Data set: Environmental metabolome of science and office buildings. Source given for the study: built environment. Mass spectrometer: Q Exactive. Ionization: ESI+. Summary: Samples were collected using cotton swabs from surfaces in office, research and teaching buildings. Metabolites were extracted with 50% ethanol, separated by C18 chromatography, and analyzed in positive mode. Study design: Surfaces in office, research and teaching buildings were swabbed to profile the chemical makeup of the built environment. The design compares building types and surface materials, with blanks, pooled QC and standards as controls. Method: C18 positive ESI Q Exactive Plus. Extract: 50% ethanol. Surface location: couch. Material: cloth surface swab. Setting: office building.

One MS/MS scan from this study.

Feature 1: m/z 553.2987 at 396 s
TALL: 553.300 [C24H50NaO10S+ precursor] | MEDIUM: 125.096,149.060 [C9H9O2+] | SHORT: 55.054 [C4H7+],57.070 [C4H9+],67.054 [C5H7+],69.070 [C5H9+],81.070 [C6H9+],83.085 [C6H11+],93.070 [C7H9+],95.086 [C7H11+],97.101 [C7H13+],99.080 [C6H11O+],105.034 [C7H5O+],107.085 [C8H11+],109.101 [C8H13+],111.080 [C7H11O+],119.085 [C9H11+],123.080 [C8H11O+],127.112 [C8H15O+],133.101 [C10H13+],135.081 [C9H11O+],149.096 [C10H13O+],150.063,153.091 [C9H13O2+],183.063,189.112 [C9H17O4+],193.086 [C11H13O3+],193.122 [C12H17O2+],211.094,227.127 [C12H19O4+],291.196 [C18H27O3+],365.192,379.209,393.223,409.182
Interpretation: C24H50NaO10S+; most likely C24H50O10S as [M+Na]+. No structure assigned. Another ion of the same compound would help confirm this. Estimated probability 0.79.
